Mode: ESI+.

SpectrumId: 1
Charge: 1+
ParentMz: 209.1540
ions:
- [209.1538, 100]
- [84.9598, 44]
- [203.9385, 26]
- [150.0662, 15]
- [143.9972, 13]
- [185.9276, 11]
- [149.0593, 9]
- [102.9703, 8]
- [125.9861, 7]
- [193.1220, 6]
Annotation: Ion formula probably C13H21O2+. The call may need more than this one scan. Observed at 487 s.

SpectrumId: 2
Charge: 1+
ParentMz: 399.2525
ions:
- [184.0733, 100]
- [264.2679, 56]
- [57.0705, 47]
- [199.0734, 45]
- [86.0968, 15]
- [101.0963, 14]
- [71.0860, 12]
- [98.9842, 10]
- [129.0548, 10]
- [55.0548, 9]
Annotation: Unassigned. Observed at 1140 s.

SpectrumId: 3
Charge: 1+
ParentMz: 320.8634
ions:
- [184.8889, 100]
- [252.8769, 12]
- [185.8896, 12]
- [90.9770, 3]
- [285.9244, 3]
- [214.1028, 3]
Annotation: Reads as inorganic or metal-containing ion. (p = 0.80). Observed at 1195 s.

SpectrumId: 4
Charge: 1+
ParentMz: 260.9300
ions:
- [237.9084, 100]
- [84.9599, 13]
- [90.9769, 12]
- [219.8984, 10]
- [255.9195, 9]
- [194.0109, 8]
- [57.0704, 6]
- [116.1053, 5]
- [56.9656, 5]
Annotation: Reads as inorganic or metal-containing ion. (p = 0.80). Observed at 802 s.

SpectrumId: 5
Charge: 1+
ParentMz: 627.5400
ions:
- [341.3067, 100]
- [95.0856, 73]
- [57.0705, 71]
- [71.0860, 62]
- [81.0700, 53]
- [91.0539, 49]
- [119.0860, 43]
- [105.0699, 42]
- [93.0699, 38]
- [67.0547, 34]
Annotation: Assigned ions: 341.3067 C21H41O3+, 95.0856 C7H11+, 57.0705 C4H9+. Ion formula probably C41H71O4+. (p = 0.51). Observed at 1152 s.

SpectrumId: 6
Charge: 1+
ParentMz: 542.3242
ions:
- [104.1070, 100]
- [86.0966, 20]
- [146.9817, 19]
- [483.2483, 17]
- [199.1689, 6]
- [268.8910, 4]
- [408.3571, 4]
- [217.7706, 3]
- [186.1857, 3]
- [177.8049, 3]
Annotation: Likely formula C26H50NO7P ([M+Na]+, ion C26H50NNaO7P+). Likely class: Glycerophospholipids. A better scan would help confirm this. (p = 0.92). Observed at 630 s.

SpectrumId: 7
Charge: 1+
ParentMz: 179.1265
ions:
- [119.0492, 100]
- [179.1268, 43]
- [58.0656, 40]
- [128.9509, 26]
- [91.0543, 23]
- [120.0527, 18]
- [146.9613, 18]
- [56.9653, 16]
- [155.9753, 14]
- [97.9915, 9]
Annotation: [M]+ of C11H16NO, probably trimethyl(phenacyl)azanium, C[N+](C)(C)CC(=O)c1ccccc1. What was isolated is the M+1 isotope of that ion. (p = 0.71). Observed at 685 s.

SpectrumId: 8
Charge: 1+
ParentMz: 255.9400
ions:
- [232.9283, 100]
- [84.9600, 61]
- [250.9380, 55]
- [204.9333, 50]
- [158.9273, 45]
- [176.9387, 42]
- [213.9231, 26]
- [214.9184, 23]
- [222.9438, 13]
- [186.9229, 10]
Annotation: Reads as inorganic or metal-containing ion. (p = 0.80). Observed at 412 s.

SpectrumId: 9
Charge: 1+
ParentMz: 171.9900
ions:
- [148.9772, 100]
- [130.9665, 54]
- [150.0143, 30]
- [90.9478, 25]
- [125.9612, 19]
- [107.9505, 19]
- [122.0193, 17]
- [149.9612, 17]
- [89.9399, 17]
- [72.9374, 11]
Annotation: Reads as inorganic or metal-containing ion. (p = 0.80). Observed at 469 s.

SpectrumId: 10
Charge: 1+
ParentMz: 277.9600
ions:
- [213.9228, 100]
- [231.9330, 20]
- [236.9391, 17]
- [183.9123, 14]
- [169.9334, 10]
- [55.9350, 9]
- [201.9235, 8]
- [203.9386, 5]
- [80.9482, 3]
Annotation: Reads as inorganic or metal-containing ion. (p = 0.80). Observed at 418 s.

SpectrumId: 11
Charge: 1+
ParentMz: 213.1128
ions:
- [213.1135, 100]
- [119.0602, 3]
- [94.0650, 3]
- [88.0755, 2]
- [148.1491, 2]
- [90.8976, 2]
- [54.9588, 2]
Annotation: Ion formula probably C11H17O4+. The call may need more than this one scan. Observed at 1349 s.

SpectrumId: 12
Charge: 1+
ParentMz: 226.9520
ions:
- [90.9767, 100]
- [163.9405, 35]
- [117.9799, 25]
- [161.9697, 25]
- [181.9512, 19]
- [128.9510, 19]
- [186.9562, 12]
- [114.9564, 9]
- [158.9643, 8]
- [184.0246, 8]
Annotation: Reads as inorganic or metal-containing ion. (p = 0.80). Observed at 1042 s.

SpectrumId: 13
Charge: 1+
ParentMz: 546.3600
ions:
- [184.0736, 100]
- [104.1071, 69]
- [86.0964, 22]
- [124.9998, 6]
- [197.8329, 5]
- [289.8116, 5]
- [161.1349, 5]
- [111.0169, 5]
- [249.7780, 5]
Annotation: A weak lead: LPC 20:3, C28H52NO7P, [M+H]+. A better scan would help confirm this. (p = 0.58). Observed at 671 s.

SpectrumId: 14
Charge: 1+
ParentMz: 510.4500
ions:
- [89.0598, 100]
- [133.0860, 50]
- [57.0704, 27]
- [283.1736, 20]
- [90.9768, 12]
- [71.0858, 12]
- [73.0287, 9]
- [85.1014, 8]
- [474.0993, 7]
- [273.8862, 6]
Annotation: No confident match or formula. Observed at 1005 s.

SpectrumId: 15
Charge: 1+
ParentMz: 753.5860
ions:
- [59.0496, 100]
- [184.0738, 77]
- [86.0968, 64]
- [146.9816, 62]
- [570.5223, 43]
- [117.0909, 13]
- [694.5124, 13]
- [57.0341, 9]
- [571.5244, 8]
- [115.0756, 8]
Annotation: Ion formula probably C41H83N2NaO6P+. Likely class: Sphingolipids. A better scan would help confirm this. (p = 0.86). Observed at 1175 s.

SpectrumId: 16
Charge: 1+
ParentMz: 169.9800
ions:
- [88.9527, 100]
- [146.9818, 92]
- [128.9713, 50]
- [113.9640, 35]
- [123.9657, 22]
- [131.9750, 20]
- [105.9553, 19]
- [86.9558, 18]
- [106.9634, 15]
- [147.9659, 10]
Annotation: Reads as inorganic or metal-containing ion. (p = 0.80). Observed at 548 s.

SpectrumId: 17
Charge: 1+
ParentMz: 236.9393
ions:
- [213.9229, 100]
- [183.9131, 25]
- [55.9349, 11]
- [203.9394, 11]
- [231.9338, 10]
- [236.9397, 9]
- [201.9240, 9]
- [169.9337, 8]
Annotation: Reads as inorganic or metal-containing ion. (p = 0.80). Observed at 1133 s.

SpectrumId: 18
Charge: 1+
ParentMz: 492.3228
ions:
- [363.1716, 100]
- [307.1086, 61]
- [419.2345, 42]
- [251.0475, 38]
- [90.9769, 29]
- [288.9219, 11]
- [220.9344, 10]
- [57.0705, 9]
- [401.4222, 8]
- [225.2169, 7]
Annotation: Fragment formulas: 419.2345 C24H36O4P+, 363.1716 C20H28O4P+, 307.1086 C16H20O4P+. [M+NH4]+ of C28H43O4P; best candidate, uncertain: bis(2,4-ditert-butylphenyl) hydrogen phosphate, CC(C)(C)c1ccc(OP(=O)(O)Oc2ccc(C(C)(C)C)cc2C(C)(C)C)c(C(C)(C)C)c1. Likely class: Organic phosphoric acids and derivatives. (p = 0.62). Observed at 906 s.
Possible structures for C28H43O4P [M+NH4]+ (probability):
0.62 bis(2,4-ditert-butylphenyl) hydrogen phosphate, CC(C)(C)c1ccc(OP(=O)(O)Oc2ccc(C(C)(C)C)cc2C(C)(C)C)c(C(C)(C)C)c1
0.04 bis(2,6-ditert-butylphenyl) hydrogen phosphate, CC(C)(C)c1cccc(C(C)(C)C)c1OP(=O)(O)Oc1c(C(C)(C)C)cccc1C(C)(C)C
0.03 bis(3,5-ditert-butylphenyl) hydrogen phosphate, CC(C)(C)c1cc(OP(=O)(O)Oc2cc(C(C)(C)C)cc(C(C)(C)C)c2)cc(C(C)(C)C)c1
0.31 not listed

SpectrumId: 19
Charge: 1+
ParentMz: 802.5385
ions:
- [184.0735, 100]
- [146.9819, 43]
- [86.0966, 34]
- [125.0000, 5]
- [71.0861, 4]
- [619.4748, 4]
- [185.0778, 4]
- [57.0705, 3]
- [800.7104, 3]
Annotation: Peaks explained: 146.9819 C2H5NaO4P+, 86.0966 C5H12N+, 71.0861 C5H11+. Ion formula probably C44H78NNaO8P+. Likely class: Glycerophospholipids. (p = 0.87). Observed at 1112 s.

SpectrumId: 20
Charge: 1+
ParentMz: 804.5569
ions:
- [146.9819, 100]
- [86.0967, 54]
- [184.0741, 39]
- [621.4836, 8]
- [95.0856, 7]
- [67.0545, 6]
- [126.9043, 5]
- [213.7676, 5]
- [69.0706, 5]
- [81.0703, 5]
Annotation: Fragments: 146.9819 C2H5NaO4P+, 95.0856 C7H11+, 86.0967 C5H12N+. Likely formula C44H80NO8P ([M+Na]+, ion C44H80NNaO8P+). Likely class: Glycerophospholipids. (p = 0.73). Observed at 1187 s.

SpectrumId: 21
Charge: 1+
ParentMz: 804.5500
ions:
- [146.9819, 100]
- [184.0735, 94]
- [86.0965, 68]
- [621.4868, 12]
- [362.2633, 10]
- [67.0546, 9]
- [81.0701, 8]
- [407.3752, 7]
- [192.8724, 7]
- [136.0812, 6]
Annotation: Assigned ions: 146.9819 C2H5NaO4P+, 86.0965 C5H12N+, 67.0546 C5H7+. Ion formula probably C44H80NNaO8P+. Likely class: Glycerophospholipids. (p = 0.88). Observed at 1144 s.

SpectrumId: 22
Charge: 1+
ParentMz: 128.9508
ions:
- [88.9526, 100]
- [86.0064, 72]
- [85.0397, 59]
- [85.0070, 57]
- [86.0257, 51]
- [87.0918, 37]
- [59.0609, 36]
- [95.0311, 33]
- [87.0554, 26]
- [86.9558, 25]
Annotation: Unassigned. Observed at 880 s.

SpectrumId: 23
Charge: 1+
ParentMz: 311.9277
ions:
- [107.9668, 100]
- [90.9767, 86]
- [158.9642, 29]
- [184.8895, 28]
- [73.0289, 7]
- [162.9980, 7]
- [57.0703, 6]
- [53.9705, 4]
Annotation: Reads as inorganic or metal-containing ion. (p = 0.80). Observed at 1211 s.

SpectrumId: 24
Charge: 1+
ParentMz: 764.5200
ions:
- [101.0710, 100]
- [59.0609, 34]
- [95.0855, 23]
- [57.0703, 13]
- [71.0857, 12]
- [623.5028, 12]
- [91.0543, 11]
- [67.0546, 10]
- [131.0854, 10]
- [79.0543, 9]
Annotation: Fragment formulas: 131.0854 C10H11+, 95.0855 C7H11+, 91.0543 C7H7+, 71.0857 C5H11+, 67.0546 C5H7+, 57.0703 C4H9+. Ion formula probably C43H75NO8P+. Some main peaks are unassigned, so the spectrum may be mixed. Observed at 1089 s.

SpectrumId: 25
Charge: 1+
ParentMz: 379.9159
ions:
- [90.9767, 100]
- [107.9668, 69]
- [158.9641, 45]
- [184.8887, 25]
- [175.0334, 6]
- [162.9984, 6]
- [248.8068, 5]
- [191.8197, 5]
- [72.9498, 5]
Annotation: Reads as inorganic or metal-containing ion. (p = 0.80). Observed at 1216 s.

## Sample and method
Acquired on: Q-Exactive plus
Preparation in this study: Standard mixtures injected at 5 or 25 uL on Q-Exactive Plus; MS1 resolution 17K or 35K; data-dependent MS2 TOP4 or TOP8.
This injection: run type: standard; method: MS1 resolution 17K, TOP4; dose: 0.01 relative concentration; material: NIST standard mixture
Project: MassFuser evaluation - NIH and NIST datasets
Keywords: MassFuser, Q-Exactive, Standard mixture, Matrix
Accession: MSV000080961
